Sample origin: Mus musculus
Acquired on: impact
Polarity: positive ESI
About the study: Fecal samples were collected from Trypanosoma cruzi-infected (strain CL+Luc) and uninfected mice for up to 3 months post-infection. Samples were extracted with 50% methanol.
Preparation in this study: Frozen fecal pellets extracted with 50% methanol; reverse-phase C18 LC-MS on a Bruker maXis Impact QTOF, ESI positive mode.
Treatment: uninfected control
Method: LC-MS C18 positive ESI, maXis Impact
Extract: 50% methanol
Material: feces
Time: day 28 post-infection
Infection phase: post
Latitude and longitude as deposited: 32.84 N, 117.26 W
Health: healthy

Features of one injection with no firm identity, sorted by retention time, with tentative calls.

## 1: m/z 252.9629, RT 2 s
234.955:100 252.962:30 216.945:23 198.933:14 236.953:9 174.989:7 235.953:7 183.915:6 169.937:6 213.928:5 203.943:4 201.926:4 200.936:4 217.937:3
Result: Reads as inorganic or metal-containing ion.

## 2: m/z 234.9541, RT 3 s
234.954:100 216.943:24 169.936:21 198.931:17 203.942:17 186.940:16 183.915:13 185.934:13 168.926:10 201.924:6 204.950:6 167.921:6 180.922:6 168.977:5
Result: Reads as inorganic or metal-containing ion.

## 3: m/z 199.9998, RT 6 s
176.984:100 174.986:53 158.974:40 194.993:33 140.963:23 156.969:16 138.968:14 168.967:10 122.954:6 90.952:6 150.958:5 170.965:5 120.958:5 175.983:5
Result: Reads as inorganic or metal-containing ion.

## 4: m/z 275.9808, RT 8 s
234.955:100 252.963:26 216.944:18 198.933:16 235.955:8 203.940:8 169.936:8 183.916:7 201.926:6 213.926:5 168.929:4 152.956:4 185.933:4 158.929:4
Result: Reads as inorganic or metal-containing ion.

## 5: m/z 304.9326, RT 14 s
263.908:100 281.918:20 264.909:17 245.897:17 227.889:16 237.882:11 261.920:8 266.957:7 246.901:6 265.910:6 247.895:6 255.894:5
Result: Reads as inorganic or metal-containing ion.

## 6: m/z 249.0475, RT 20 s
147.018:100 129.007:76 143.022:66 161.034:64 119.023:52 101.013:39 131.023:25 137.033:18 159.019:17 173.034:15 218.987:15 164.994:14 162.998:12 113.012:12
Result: Likely calcium adduct ion: CaC11H14N2Cl+.

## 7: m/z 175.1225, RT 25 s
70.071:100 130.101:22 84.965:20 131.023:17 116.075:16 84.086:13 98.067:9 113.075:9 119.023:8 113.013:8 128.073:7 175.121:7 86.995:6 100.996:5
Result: Losses from the precursor: CH3NO to 130.101.

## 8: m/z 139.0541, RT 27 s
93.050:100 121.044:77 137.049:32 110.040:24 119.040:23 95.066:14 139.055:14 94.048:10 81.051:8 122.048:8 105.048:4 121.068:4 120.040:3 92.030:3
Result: Losses from the precursor: H2O to 121.044, CH2O2 to 93.050.
